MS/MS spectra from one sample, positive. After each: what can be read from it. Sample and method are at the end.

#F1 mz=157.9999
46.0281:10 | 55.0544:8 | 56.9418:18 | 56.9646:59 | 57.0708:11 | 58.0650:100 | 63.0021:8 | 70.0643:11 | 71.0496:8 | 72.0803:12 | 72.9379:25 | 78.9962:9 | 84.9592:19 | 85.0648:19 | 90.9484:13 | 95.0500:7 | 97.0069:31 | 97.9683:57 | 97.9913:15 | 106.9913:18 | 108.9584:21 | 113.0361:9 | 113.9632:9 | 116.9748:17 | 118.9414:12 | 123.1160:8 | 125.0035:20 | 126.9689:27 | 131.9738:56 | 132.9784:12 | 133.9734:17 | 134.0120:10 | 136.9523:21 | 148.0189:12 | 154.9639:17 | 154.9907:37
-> Probably not a sample metabolite as such: calcium adduct ion, CaC4H5N3Na+. Observed at 0.0 min.

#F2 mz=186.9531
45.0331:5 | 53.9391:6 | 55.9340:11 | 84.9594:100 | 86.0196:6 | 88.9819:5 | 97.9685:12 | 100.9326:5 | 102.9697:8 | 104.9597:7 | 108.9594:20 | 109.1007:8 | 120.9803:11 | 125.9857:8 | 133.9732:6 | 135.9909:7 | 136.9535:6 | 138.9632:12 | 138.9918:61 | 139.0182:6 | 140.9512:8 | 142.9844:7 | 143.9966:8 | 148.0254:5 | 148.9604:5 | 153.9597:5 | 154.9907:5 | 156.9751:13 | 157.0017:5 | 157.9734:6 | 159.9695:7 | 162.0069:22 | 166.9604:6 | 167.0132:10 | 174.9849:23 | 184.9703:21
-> Probably not a sample metabolite as such: calcium adduct ion, CaC8H3OS+. Observed at 0.1 min.

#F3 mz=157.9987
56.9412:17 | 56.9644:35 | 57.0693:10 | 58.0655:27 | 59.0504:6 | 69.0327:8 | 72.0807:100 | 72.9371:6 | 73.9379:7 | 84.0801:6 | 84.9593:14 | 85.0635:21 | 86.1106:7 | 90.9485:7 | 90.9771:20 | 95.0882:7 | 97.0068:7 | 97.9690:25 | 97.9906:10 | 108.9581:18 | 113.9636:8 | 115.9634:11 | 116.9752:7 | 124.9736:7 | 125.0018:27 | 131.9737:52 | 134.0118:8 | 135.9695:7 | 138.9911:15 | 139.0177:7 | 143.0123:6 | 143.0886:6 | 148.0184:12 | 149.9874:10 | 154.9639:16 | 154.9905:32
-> Probably not a sample metabolite as such: calcium adduct ion, CaC4H5N3Na+. Observed at 0.5 min.

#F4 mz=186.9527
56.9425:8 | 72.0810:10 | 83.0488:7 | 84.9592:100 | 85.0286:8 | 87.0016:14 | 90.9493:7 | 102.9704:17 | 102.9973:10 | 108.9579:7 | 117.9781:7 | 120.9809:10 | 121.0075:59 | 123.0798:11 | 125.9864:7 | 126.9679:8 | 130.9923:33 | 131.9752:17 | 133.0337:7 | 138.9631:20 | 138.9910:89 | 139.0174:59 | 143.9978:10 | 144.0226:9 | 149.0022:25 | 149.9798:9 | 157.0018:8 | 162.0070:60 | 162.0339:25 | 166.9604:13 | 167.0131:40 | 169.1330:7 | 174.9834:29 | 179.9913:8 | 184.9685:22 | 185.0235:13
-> Probably not a sample metabolite as such: calcium adduct ion, CaC8H3OS+. Observed at 0.6 min.

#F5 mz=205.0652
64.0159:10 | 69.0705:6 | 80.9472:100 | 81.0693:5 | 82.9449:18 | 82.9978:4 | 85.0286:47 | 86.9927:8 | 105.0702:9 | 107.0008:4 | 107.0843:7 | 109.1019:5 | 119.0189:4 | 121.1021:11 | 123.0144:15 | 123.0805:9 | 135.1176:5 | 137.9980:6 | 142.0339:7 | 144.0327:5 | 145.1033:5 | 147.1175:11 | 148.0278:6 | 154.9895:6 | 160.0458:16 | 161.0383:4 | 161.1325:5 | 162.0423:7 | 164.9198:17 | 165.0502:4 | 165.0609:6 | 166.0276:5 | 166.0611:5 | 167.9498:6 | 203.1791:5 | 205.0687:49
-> Best ion formula, uncertain: C6H14NaO6+. Another ion of the same compound would help confirm this. Some main peaks are unassigned, so the spectrum may be mixed. Observed at 1.0 min.

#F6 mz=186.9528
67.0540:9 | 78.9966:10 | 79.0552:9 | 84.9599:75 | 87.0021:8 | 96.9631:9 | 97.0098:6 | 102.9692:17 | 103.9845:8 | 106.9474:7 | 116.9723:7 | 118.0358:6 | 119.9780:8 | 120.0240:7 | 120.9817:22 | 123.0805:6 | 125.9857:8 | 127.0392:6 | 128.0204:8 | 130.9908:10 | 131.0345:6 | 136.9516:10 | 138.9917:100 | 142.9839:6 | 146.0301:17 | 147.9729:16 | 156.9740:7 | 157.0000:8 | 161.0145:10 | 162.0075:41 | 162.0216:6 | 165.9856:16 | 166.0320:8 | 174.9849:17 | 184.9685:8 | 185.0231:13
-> Probably not a sample metabolite as such: calcium adduct ion, CaC8H3OS+. This scan alone may not settle the call. Observed at 2.1 min.

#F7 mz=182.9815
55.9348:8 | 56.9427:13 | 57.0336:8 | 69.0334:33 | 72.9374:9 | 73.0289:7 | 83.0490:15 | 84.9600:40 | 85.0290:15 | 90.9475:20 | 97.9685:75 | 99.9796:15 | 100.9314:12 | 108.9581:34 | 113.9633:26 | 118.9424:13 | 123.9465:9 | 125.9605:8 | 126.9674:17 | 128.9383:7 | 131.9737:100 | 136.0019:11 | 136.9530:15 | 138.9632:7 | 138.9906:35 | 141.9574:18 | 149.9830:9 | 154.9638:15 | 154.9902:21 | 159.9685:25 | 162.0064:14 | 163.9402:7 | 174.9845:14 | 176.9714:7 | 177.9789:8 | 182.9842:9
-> Likely inorganic or metal-containing ion. Observed at 2.3 min.

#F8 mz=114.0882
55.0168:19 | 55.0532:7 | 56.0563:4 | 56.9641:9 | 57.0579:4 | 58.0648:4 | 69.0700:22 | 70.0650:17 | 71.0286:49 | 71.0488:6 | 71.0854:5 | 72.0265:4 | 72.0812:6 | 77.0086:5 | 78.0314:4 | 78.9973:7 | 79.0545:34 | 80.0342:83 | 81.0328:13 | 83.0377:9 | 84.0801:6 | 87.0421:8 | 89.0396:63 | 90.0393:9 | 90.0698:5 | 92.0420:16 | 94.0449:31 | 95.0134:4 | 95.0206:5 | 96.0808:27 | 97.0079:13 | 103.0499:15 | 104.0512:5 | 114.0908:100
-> The ion is C6H12NO+. Some main peaks are unassigned, so the spectrum may be mixed. Observed at 2.8 min.

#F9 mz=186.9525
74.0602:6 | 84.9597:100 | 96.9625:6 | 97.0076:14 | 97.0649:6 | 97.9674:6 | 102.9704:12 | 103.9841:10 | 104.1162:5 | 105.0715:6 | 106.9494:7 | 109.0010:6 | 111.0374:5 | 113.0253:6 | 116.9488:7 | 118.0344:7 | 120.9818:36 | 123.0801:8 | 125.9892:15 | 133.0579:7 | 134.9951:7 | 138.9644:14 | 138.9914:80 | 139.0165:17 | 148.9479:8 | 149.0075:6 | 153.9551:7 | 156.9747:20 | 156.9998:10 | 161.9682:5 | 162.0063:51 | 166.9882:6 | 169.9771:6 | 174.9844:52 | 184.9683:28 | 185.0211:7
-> Probably not a sample metabolite as such: calcium adduct ion, CaC8H3OS+. Observed at 3.1 min.

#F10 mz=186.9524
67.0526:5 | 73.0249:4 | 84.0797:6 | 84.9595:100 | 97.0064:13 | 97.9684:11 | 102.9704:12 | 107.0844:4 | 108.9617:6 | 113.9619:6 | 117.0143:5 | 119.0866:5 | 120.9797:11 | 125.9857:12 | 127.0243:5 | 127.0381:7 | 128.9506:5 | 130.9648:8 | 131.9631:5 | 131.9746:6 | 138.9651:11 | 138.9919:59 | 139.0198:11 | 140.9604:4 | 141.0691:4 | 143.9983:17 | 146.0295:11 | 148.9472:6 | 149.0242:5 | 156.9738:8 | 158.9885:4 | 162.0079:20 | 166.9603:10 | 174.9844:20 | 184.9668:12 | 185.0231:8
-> Probably not a sample metabolite as such: calcium adduct ion, CaC8H3OS+. Observed at 4.1 min.

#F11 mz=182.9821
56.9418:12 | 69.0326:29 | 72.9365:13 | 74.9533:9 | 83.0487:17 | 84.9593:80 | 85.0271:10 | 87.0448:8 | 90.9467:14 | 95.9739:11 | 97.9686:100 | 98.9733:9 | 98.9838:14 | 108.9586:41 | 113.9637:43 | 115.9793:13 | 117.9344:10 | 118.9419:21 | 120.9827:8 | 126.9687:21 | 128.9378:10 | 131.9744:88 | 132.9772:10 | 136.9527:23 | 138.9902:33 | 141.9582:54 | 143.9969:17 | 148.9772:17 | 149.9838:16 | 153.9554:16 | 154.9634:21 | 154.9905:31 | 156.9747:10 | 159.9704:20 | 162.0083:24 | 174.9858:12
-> Likely inorganic or metal-containing ion. Observed at 4.4 min.

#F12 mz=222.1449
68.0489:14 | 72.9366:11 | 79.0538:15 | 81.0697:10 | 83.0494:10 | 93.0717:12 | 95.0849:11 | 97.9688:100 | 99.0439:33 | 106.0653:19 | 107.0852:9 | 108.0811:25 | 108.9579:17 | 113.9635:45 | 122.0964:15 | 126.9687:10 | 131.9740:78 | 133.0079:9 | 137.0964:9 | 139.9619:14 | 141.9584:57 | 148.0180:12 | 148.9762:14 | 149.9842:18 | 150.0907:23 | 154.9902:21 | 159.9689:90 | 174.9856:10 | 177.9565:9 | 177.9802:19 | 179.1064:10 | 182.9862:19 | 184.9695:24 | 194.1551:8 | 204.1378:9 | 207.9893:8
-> Best ion formula, uncertain: C13H20NO2+. Some main peaks are unassigned, so the spectrum may be mixed. Observed at 4.8 min.

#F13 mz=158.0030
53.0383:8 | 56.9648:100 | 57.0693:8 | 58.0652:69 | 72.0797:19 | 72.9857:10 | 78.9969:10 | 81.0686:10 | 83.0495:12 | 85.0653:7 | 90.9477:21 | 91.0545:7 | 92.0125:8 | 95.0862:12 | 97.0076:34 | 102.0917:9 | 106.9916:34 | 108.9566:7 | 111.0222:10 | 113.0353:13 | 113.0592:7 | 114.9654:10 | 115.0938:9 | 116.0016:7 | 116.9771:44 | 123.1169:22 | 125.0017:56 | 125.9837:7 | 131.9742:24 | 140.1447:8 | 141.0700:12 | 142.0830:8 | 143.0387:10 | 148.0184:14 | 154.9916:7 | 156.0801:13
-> Probably not a sample metabolite as such: calcium adduct ion, CaC8H6O+. Observed at 5.1 min.

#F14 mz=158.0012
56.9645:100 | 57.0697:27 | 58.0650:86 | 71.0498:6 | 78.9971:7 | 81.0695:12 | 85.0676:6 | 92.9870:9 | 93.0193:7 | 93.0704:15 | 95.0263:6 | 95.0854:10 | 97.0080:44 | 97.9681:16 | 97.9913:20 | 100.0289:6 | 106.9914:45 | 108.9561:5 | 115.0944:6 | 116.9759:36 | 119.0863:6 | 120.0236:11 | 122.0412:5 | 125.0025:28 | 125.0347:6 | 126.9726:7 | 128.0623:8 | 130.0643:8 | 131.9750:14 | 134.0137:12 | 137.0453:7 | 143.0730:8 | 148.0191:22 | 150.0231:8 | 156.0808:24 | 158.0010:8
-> Probably not a sample metabolite as such: calcium adduct ion, CaC6H7ONa+. Observed at 5.2 min.

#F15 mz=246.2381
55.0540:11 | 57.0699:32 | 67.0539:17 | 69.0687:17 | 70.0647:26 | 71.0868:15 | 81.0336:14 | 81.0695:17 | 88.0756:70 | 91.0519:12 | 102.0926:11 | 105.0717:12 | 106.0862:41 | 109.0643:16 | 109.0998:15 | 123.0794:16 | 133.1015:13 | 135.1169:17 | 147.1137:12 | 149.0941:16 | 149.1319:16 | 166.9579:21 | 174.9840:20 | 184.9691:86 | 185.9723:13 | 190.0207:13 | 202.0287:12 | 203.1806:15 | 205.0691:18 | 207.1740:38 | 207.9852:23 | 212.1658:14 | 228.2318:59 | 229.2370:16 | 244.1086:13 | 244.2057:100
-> C14H32NO2+; most likely C14H31NO2 as [M+H]+. No structure assigned. Observed at 6.6 min.

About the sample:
Species: Taonia atomaria
Instrument: LCMS q-TOF
Preparation in this study: Thallus parts dipped 5 s in MeOH, dried under N2, redissolved in MeOH; UHPLC Kinetex Phenyl-Hexyl column, Bruker QToF Impact II, positive ESI.
Sample: extract: methanol surface dip (5 s); material: thallus surface
Study: Taonia atomaria intrathallE project LCMS pos
